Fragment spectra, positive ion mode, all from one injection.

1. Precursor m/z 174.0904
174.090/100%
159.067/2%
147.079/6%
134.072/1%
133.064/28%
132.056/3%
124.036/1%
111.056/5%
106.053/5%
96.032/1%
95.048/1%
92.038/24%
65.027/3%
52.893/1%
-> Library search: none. No confident formula. Mass differences fit HCN to 147.079. Low-mass fragments fit 159.067 C8H7N4+, 132.056 C7H6N3+. tR 9.2 min.

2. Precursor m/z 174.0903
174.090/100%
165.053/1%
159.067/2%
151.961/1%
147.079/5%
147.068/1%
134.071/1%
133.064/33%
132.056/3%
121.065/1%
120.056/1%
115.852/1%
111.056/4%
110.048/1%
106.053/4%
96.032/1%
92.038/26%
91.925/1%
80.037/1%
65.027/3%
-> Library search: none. No confident formula. Mass differences fit HCN to 147.079. Low-mass fragments fit 159.067 C8H7N4+, 132.056 C7H6N3+. tR 8.1 min.

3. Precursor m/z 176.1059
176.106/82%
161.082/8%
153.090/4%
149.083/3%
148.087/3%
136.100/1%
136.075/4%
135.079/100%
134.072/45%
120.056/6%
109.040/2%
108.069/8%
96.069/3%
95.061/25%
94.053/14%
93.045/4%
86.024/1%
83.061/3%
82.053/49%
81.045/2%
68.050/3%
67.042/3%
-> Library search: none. No confident formula. Low-mass fragments fit 161.082 C8H9N4+, 134.072 C7H8N3+, 120.056 C6H6N3+. tR 8.1 min.

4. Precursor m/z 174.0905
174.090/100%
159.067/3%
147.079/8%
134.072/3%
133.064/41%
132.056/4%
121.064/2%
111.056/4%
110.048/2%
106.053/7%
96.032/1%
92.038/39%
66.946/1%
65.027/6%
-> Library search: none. No confident formula. Mass differences fit HCN to 147.079. Low-mass fragments fit 134.072 C7H8N3+, 132.056 C7H6N3+. tR 10.0 min.

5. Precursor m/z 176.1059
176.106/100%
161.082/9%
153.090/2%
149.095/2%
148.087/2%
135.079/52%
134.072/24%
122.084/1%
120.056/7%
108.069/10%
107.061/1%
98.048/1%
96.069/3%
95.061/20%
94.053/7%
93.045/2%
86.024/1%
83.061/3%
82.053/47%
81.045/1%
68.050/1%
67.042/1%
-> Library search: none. No confident formula. Low-mass fragments fit 134.072 C7H8N3+, 120.056 C6H6N3+. tR 11.0 min.

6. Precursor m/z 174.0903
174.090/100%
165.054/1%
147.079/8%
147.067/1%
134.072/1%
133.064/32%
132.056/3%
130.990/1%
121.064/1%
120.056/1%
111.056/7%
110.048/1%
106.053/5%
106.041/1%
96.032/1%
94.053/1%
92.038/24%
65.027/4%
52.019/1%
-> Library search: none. No confident formula. Mass differences fit HCN to 147.079. Low-mass fragments fit 132.056 C7H6N3+. tR 7.9 min.

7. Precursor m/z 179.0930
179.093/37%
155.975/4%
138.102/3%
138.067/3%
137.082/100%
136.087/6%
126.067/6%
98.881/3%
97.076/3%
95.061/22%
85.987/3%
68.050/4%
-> Ion C8H11N4O+, likely [M+H]+ of C8H10N4O; structure open. tR 7.6 min.

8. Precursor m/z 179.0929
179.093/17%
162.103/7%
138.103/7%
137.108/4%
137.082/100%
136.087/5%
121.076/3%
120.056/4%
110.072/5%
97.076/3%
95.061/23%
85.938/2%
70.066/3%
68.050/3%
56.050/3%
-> Assigned ions: 137.082 C6H9N4+, 95.061 C5H7N2+. Ion C8H11N4O+, likely [M+H]+ of C8H10N4O; structure open. tR 8.8 min.
Candidates for C8H10N4O [M+H]+, with the chance of each: CC(=O)Nc1c(C#N)c(C)nn1C (in silico) (0.11); none of these (0.89)

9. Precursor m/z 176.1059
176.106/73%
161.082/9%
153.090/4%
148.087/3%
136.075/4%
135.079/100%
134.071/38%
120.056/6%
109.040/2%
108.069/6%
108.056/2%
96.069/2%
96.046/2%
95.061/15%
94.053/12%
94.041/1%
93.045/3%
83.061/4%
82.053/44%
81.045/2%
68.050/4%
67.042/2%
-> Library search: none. No confident formula. Low-mass fragments fit 134.071 C7H8N3+, 120.056 C6H6N3+. tR 8.7 min.

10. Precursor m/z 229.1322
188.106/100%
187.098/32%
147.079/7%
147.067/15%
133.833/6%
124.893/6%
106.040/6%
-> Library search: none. No confident formula. tR 10.3 min.

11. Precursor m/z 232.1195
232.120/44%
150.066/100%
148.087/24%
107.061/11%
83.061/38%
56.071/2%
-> Tentative composition C11H14N5O+. The call may need more than this one scan. tR 7.9 min.

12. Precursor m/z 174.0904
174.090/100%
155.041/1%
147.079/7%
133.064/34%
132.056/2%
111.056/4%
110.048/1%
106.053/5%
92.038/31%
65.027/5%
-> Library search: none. No confident formula. Mass differences fit HCN to 147.079. Low-mass fragments fit 132.056 C7H6N3+. tR 9.5 min.

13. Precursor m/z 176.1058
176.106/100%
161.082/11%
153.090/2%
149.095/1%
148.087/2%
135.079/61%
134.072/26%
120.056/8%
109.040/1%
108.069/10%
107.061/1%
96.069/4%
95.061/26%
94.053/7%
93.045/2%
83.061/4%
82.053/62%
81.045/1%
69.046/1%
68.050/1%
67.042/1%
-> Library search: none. No confident formula. Low-mass fragments fit 134.072 C7H8N3+, 120.056 C6H6N3+. tR 10.5 min.

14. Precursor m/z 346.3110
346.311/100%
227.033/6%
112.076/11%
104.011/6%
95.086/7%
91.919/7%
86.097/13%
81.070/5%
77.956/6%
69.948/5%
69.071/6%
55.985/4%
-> Main product ions: 112.076 C6H10NO+, 95.086 C7H11+, 86.097 C5H12N+. A weak lead: FA 18:3 amide of piperidine, C23H39NO, [M+H]+. tR 7.2 min.

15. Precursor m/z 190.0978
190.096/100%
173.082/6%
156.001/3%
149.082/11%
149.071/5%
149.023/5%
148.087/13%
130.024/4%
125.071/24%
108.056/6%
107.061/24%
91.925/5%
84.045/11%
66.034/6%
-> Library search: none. Ranked ion formulas (unconfirmed): C10H12N3O+ (58% of fragment height). Top candidate: [M+H]+ of C10H11N3O. Assuming C10H12N3O+: main product ions: 148.087 C8H10N3+, 125.071 C6H9N2O+, 108.056 C5H6N3+, 107.061 C6H7N2+, 84.045 C4H6NO+, 66.034 C4H4N+. Mass differences fit C2H2O to 148.087. tR 7.6 min.

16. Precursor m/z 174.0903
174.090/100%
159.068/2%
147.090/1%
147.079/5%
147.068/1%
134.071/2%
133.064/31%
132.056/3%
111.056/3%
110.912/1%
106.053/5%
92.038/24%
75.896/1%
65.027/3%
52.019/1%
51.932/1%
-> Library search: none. No confident formula. Mass differences fit HCN to 147.079. Low-mass fragments fit 134.071 C7H8N3+, 132.056 C7H6N3+. tR 8.7 min.

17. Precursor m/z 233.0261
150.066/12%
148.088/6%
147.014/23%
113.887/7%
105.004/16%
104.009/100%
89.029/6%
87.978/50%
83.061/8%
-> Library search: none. No confident formula. tR 9.7 min.

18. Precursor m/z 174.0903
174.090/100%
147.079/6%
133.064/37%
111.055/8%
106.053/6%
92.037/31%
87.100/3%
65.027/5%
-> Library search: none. No confident formula. Mass differences fit HCN to 147.079. tR 7.6 min.

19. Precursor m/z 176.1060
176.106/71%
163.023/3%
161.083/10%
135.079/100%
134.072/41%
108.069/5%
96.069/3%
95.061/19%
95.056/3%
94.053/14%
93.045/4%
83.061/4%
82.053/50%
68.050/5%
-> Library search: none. No confident formula. Low-mass fragments fit 161.083 C8H9N4+, 134.072 C7H8N3+, 68.050 C4H6N+. tR 9.5 min.

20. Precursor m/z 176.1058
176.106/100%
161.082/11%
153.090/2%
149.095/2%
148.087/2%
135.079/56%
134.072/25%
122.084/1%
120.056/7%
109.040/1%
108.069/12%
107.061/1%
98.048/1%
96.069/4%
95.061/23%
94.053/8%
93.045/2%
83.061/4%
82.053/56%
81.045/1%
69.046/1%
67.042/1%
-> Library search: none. No confident formula. Low-mass fragments fit 134.072 C7H8N3+, 120.056 C6H6N3+. tR 10.7 min.

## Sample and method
Organism: Homo sapiens
Instrument: Q Exactive
Study design: Pilot study of an anti-inflammatory diet in patients with active rheumatoid arthritis. Plasma and fecal samples were collected from each patient at three time points (T1, T2, T3) during the diet. Food items and blanks were also run.
Clinical group: rheumatoid arthritis
Time: visit T3
Treatment: anti-inflammatory diet
Method: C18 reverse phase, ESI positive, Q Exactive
Extract: methanol-water (1:1)
Material: feces
Dataset: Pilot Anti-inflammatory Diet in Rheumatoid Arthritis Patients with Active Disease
